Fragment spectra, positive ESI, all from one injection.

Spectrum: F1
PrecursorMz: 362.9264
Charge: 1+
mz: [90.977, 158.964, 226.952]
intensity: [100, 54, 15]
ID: Likely salt cluster ion: C5H5O10Na6+. Confidence 0.94. Retention 704 s.

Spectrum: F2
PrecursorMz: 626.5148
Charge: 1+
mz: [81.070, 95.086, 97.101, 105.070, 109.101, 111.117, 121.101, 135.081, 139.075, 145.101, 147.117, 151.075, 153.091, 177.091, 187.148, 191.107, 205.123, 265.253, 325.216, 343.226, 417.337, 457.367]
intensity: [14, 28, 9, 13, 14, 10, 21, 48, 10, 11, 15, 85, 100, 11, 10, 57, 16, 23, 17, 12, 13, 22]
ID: Likely formula C40H64O4 ([M+NH4]+, ion C40H68NO4+). Confidence 0.77. Retention 679 s.
Assigned peaks: m/z 457.367 C30H49O3+; m/z 417.337 C27H45O3+; m/z 343.226 C22H31O3+; m/z 325.216 C22H29O2+; m/z 265.253 C18H33O+; m/z 205.123 C13H17O2+; m/z 191.107 C12H15O2+; m/z 187.148 C14H19+; m/z 177.091 C11H13O2+; m/z 153.091 C9H13O2+; m/z 151.075 C9H11O2+; m/z 147.117 C11H15+; m/z 145.101 C11H13+; m/z 139.075 C8H11O2+; m/z 135.081 C9H11O+; m/z 121.101 C9H13+; m/z 111.117 C8H15+; m/z 109.101 C8H13+; m/z 105.070 C8H9+; m/z 97.101 C7H13+; m/z 95.086 C7H11+; m/z 81.070 C6H9+

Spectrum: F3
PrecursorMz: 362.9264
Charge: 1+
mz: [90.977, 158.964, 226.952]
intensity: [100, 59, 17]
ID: Likely salt cluster ion: C5H5O10Na6+. Confidence 0.94. Retention 726 s.

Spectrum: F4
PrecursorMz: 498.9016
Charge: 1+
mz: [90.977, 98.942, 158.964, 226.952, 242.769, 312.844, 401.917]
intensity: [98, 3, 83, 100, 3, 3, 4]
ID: Likely salt cluster ion: C7H3O10F6Na6+. Confidence 0.96. Retention 722 s.

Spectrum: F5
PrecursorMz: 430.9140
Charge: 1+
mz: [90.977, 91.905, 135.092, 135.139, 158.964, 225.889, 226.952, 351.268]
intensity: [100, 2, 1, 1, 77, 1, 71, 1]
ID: Likely salt cluster ion: C6H6O12Na7+. Confidence 0.84. Retention 716 s.

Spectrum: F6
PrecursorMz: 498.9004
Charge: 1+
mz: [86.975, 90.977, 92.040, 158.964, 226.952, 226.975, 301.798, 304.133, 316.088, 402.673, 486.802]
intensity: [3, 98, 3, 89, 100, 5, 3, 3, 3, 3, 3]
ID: Likely salt cluster ion: C7H3O10F6Na6+. Confidence 0.96. Retention 751 s.

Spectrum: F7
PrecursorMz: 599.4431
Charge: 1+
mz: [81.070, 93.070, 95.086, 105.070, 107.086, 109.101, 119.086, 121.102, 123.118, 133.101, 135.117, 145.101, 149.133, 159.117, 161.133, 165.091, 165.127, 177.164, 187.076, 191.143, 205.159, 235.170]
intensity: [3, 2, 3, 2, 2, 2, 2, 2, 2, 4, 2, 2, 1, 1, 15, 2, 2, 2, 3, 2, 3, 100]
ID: Tentative composition C41H59O3+. This ion alone may not settle the call. Confidence 0.60. Retention 664 s.
Assigned peaks: m/z 235.170 C15H23O2+; m/z 161.133 C12H17+; m/z 133.101 C10H13+

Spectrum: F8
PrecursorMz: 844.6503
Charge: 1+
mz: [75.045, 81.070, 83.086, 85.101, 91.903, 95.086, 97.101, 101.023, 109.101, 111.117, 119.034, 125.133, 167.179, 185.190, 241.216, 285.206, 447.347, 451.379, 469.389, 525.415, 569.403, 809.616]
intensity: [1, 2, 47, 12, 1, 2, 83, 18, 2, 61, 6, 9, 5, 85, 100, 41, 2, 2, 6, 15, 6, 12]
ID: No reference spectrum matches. Formula: undetermined. Mass differences fit H2O + NH3 to 809.616. Low-mass fragments fit 125.133 C9H17+, 111.117 C8H15+, 101.023 C4H5O3+, 97.101 C7H13+, 85.101 C6H13+, 83.086 C6H11+. Retention 667 s.

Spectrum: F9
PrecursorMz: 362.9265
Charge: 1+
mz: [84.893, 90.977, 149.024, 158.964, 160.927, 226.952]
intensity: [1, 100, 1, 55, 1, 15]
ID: Likely salt cluster ion: C5H5O10Na6+. Confidence 0.94. Retention 675 s.

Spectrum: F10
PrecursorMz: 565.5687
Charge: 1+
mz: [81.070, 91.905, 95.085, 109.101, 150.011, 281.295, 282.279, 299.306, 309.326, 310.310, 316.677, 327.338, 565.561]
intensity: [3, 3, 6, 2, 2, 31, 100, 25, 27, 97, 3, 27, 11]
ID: [M+H]+ of C36H72N2O2; probably N-[2-(hexadecanoylamino)ethyl]octadecanamide, CCCCCCCCCCCCCCCCCC(=O)NCCNC(=O)CCCCCCCCCCCCCCC or a near isomer. Likely class: Fatty Acyls. Confidence 0.73. Retention 681 s.
Assigned peaks: m/z 565.561 precursor; m/z 327.338 C20H43N2O+; m/z 310.310 C20H40NO+; m/z 309.326 C20H41N2+; m/z 299.306 C18H39N2O+; m/z 282.279 C18H36NO+; m/z 281.295 C18H37N2+; m/z 95.085 C7H11+
Structure candidates for C36H72N2O2 [M+H]+, most likely first: N-[2-(hexadecanoylamino)ethyl]octadecanamide, CCCCCCCCCCCCCCCCCC(=O)NCCNC(=O)CCCCCCCCCCCCCCC, p=0.73; other, p=0.27

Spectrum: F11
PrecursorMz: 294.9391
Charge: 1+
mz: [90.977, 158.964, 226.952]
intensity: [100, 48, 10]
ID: Likely inorganic or metal-containing ion. Confidence 0.80. Retention 723 s.

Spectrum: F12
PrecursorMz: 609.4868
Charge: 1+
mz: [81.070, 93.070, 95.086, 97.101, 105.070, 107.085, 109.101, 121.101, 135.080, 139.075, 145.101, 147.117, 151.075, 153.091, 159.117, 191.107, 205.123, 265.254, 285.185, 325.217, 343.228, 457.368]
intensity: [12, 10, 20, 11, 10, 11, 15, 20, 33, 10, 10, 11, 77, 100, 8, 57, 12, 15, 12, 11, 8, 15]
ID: Tentative composition C40H65O4+. This ion alone may not settle the call. Confidence 0.68. Retention 679 s.
Assigned peaks: m/z 457.368 C30H49O3+; m/z 343.228 C22H31O3+; m/z 325.217 C22H29O2+; m/z 285.185 C19H25O2+; m/z 265.254 C18H33O+; m/z 205.123 C13H17O2+; m/z 191.107 C12H15O2+; m/z 159.117 C12H15+; m/z 153.091 C9H13O2+; m/z 151.075 C9H11O2+; m/z 147.117 C11H15+; m/z 145.101 C11H13+; m/z 139.075 C8H11O2+; m/z 135.080 C9H11O+; m/z 121.101 C9H13+; m/z 109.101 C8H13+; m/z 107.085 C8H11+; m/z 105.070 C8H9+; m/z 97.101 C7H13+; m/z 95.086 C7H11+; m/z 93.070 C7H9+; m/z 81.070 C6H9+

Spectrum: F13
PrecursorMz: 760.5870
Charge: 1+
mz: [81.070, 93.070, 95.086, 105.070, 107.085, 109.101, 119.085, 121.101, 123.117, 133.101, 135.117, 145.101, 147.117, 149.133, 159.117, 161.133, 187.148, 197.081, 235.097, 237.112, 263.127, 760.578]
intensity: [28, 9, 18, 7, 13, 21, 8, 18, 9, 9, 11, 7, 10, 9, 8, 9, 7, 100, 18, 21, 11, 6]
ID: Tentative composition C49H78NO5+. The call may need more than this one scan. Confidence 0.55. Retention 688 s.
Assigned peaks: m/z 263.127 C15H19O4+; m/z 237.112 C13H17O4+; m/z 235.097 C13H15O4+; m/z 197.081 C10H13O4+; m/z 187.148 C14H19+; m/z 161.133 C12H17+; m/z 159.117 C12H15+; m/z 149.133 C11H17+; m/z 147.117 C11H15+; m/z 145.101 C11H13+; m/z 135.117 C10H15+; m/z 133.101 C10H13+; m/z 123.117 C9H15+; m/z 121.101 C9H13+; m/z 119.085 C9H11+; m/z 109.101 C8H13+; m/z 107.085 C8H11+; m/z 105.070 C8H9+; m/z 95.086 C7H11+; m/z 93.070 C7H9+; m/z 81.070 C6H9+

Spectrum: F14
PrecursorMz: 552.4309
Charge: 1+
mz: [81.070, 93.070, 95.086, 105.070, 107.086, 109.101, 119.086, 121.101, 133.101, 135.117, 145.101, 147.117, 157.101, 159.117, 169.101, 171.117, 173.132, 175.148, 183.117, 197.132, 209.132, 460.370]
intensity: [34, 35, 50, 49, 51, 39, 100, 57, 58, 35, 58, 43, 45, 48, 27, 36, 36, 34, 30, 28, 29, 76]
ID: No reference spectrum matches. Formula: undetermined. Low-mass fragments fit 173.132 C13H17+, 171.117 C13H15+, 169.101 C13H13+, 159.117 C12H15+, 157.101 C12H13+, 147.117 C11H15+, 145.101 C11H13+, 135.117 C10H15+, 133.101 C10H13+, 121.101 C9H13+, 119.086 C9H11+, 109.101 C8H13+, 107.086 C8H11+, 105.070 C8H9+, 95.086 C7H11+, 93.070 C7H9+, 81.070 C6H9+. Retention 678 s.

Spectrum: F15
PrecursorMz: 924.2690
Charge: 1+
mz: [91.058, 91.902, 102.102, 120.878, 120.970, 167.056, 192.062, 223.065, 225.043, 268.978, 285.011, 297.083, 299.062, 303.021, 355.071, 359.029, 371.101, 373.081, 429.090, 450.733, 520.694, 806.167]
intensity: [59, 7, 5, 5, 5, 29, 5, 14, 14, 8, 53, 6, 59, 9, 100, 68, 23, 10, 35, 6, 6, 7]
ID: Likely siloxane background ion. Confidence 0.95. Retention 683 s.

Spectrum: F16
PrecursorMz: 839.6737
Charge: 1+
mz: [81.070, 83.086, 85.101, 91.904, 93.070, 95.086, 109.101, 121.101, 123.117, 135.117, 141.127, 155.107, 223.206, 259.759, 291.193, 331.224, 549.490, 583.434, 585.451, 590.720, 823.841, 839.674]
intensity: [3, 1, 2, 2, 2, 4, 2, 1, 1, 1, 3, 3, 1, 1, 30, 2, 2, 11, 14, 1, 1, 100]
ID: Tentative composition C51H92NaO7+. Retention 750 s.
Assigned peaks: m/z 839.674 precursor; m/z 583.434 C35H60NaO5+; m/z 549.490 C35H65O4+; m/z 331.224 C19H32NaO3+; m/z 291.193 C16H28NaO3+; m/z 223.206 C15H27O+; m/z 155.107 C9H15O2+; m/z 141.127 C9H17O+; m/z 123.117 C9H15+; m/z 109.101 C8H13+; m/z 95.086 C7H11+; m/z 93.070 C7H9+; m/z 85.101 C6H13+; m/z 83.086 C6H11+; m/z 81.070 C6H9+

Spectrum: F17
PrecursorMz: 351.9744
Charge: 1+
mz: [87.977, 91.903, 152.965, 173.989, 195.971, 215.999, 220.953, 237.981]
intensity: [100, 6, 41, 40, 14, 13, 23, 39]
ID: Likely inorganic or metal-containing ion. Confidence 0.80. Retention 733 s.

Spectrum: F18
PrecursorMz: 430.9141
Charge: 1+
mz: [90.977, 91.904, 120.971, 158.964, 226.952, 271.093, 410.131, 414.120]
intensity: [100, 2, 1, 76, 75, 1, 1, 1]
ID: Likely salt cluster ion: C6H6O12Na7+. Confidence 0.84. Retention 738 s.

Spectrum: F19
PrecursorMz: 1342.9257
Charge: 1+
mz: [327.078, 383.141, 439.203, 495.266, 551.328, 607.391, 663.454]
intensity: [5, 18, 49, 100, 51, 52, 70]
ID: Tentative composition C84H130NO8P2+. This ion alone may not settle the call. Some main peaks are unassigned, so the spectrum may be mixed. Retention 706 s.

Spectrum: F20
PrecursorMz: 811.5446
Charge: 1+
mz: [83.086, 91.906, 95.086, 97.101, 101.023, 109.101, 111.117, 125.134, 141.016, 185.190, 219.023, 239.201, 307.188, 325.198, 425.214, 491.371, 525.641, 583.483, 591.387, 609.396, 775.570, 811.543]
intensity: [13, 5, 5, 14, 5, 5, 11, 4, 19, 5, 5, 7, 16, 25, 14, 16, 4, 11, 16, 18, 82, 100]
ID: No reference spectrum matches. Formula: undetermined. Mass differences fit HCl to 775.570. Low-mass fragments fit 111.117 C8H15+, 109.101 C8H13+, 101.023 C4H5O3+, 97.101 C7H13+, 95.086 C7H11+, 83.086 C6H11+. Retention 690 s.

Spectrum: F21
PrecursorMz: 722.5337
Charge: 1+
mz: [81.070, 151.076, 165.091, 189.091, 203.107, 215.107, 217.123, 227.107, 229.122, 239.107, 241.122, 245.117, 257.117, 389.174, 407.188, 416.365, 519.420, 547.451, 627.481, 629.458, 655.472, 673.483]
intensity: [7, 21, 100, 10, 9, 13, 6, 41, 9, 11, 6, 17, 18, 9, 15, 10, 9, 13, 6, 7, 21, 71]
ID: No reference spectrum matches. Formula candidates: C38H77NO9P+ 0.72. If right, neutral C38H76NO9P, [M+H]+. Under C38H77NO9P+: peaks explained: 673.483 C37H70O8P+, 655.472 C37H68O7P+, 629.458 C35H66O7P+, 547.451 C31H64O5P+, 519.420 C29H60O5P+, 257.117 C16H17O3+, 245.117 C15H17O3+, 241.122 C16H17O2+, 239.107 C16H15O2+, 229.122 C15H17O2+, 227.107 C15H15O2+, 217.123 C14H17O2+, 215.107 C14H15O2+, 203.107 C13H15O2+, 189.091 C12H13O2+, 165.091 C10H13O2+, 151.076 C9H11O2+, 81.070 C6H9+. Retention 714 s.

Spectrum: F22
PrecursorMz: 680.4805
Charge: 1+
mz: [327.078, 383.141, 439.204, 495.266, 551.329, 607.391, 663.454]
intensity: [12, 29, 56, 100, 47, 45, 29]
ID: Likely Tris(2,4-di-tert-butylphenyl)phosphate, CC(C)(C)c1ccc(OP(=O)(Oc2ccc(C(C)(C)C)cc2C(C)(C)C)Oc2ccc(C(C)(C)C)cc2C(C)(C)C)c(C(C)(C)C)c1 (C42H63O4P, [M+NH4]+). Likely class: Organic phosphoric acids and derivatives. Confidence 0.84. Retention 704 s.
Assigned peaks: m/z 663.454 C42H64O4P+ loss of NH3; m/z 607.391 C38H56O4P+ loss of C4H11N; m/z 551.329 C34H48O4P+; m/z 495.266 C30H40O4P+; m/z 439.204 C26H32O4P+; m/z 383.141 C22H24O4P+; m/z 327.078 C18H16O4P+
Structure candidates for C42H63O4P [M+NH4]+, most likely first: Tris(2,4-di-tert-butylphenyl)phosphate, CC(C)(C)c1ccc(OP(=O)(Oc2ccc(C(C)(C)C)cc2C(C)(C)C)Oc2ccc(C(C)(C)C)cc2C(C)(C)C)c(C(C)(C)C)c1, p=0.84; other, p=0.16

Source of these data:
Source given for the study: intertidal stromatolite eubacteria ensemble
Mass spectrometer: Q Exactive
Preparation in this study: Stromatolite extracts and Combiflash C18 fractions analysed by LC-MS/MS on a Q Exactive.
This injection: setting: intertidal pool
Data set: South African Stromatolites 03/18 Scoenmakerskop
